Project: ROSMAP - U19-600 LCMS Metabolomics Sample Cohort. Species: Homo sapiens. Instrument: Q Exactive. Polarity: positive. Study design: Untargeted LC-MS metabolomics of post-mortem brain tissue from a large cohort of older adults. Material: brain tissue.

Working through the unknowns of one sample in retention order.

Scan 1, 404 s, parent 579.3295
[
55.019/8.3 <C3H3O+>
57.071/5.2 <C4H9+>
87.880/2.2
92.110/2.3
101.024/4.2 <C4H5O3+>
104.987/2.1
109.028/2.9
134.984/6.2 <C3H4O4P+>
136.833/2.3
145.005/6.5 <C5H6O3P+>
152.995/21.3 <C3H6O5P+>
161.072/2.6
162.979/16.0 <C4H4O5P+>
173.000/2.5
180.990/97.5 <C4H6O6P+>
181.993/5.0
188.995/5.1 <C6H6O5P+>
191.010/3.5
207.005/6.8 <C6H8O6P+>
216.989/8.6 <C7H6O6P+>
219.005/18.3 <C7H8O6P+>
235.000/56.0 <C7H8O7P+>
236.003/4.5
237.052/11.5 <C8H14O6P+>
239.926/2.6
244.985/17.8 <C8H6O7P+>
262.995/100.0 <C8H8O8P+>
263.998/11.1
275.068/2.7
293.115/3.8
319.058/11.9
347.124/2.7
375.120/4.1
434.443/2.6
449.193/5.3
]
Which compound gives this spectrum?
Likely formula C28H51O10P ([M+H]+, ion C28H52O10P+). (p = 0.86).
Possible structures for C28H51O10P [M+H]+ (probability): CCCCOC(=O)CC(C(=O)OCCCC)P(=O)(OCCCC)C(CC(=O)OCCCC)C(=O)OCCCC (in silico) 0.18 | other 0.82

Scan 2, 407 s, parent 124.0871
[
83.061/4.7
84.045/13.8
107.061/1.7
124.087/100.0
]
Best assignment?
Ion formula C6H10N3+; adduct and structure open.

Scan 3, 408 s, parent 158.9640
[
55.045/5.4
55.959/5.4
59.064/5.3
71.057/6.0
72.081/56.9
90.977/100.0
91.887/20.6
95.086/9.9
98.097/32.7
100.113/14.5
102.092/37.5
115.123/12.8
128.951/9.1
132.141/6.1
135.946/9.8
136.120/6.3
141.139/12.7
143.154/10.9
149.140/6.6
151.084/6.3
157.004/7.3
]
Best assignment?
Reads as inorganic or metal-containing ion. This scan alone may not settle the call. (p = 0.78)

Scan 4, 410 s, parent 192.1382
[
51.924/4.4
52.927/4.0
56.965/5.4
58.066/6.9 <C3H8N+ (C9H10O lost)>
60.026/4.2
63.005/4.4
88.079/4.3
99.926/4.2
100.076/8.8 <C5H10NO+ (C7H8 lost)>
119.049/100.0 <C8H7O+ (C4H11N lost)>
120.053/6.3
128.019/9.0
135.044/20.1
144.932/4.5
176.082/7.7
192.138/86.1 <C12H18NO+ (precursor)>
]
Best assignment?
Ion formula C12H18NO+; adduct and structure open. This scan alone may not settle the call. (p = 0.98)

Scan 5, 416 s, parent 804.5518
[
57.071/15.5 <C4H9+>
71.074/8.1
71.086/5.8 <C5H11+>
83.086/5.9 <C6H11+>
86.097/89.5 <C5H12N+>
91.098/5.5
105.070/7.2 <C8H9+>
119.086/6.8 <C9H11+>
125.000/6.4
142.144/6.5
146.982/100.0 <C2H5NaO4P+>
149.060/9.2 <C9H9O2+>
168.813/5.4
179.079/6.1
184.073/74.9
185.205/5.6
198.141/6.1
215.938/6.2
233.007/6.2
236.938/5.9
400.267/5.7
486.223/6.5 <C21H38NNaO8P+>
498.850/6.4
637.841/5.5
668.836/6.1
]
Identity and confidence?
Likely formula C44H80NO8P ([M+Na]+, ion C44H80NNaO8P+). Likely class: Glycerophospholipids. (p = 0.72)

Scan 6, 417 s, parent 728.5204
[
53.920/4.2
57.071/12.2 <C4H9+>
60.897/3.9
67.055/5.8 <C5H7+>
69.071/6.0 <C5H9+>
71.086/7.4 <C5H11+>
81.071/7.3 <C6H9+>
83.086/8.8 <C6H11+>
85.102/8.8 <C6H13+>
86.097/43.6 <C5H12N+>
89.874/5.3
91.886/9.5
91.889/11.9
95.086/19.7 <C7H11+>
95.948/4.8
109.102/5.3 <C8H13+>
120.152/5.2
120.892/4.9
128.164/4.9
146.982/100.0 <C2H5NaO4P+>
184.073/71.7
297.362/4.9
339.290/6.4 <C21H39O3+>
408.690/6.5
594.293/5.3
674.691/5.8
]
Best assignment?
Tentative composition C38H76NNaO8P+. (p = 0.57)

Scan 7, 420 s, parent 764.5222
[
57.071/11.3 <C4H9+>
62.979/3.3
63.079/4.6
63.081/3.0
63.978/3.8
64.083/3.0
65.924/3.3
67.055/13.4 <C5H7+>
71.086/9.0 <C5H11+>
79.055/8.3 <C6H7+>
81.071/13.6 <C6H9+>
85.102/4.0
86.097/19.5 <C5H12N+>
91.055/13.0 <C7H7+>
93.070/8.0 <C7H9+>
95.086/11.7 <C7H11+>
97.102/6.5 <C7H13+>
105.070/6.7 <C8H9+>
109.102/5.3 <C8H13+>
113.983/4.3 <C3NO4+>
121.102/4.5 <C9H13+>
123.117/4.3 <C9H15+>
131.086/9.8 <C10H11+>
133.101/4.9 <C10H13+>
184.073/100.0 <C5H15NO4P+>
185.077/12.1
186.078/6.9
192.178/4.0
262.792/4.5
340.073/4.8
370.662/4.6
383.068/5.0
623.500/5.3
743.486/5.4
]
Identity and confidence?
Ion formula C43H75NO8P+; adduct and structure open. This scan alone may not settle the call. (p = 0.95)

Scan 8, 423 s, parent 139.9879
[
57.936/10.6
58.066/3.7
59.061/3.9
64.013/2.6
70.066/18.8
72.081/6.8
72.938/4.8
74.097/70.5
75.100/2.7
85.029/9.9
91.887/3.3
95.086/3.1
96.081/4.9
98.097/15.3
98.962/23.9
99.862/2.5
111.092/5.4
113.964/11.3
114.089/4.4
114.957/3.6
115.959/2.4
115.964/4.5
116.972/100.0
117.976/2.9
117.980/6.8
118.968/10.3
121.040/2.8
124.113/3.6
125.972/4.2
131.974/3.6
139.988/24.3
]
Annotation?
Reads as inorganic or metal-containing ion. (p = 0.80)
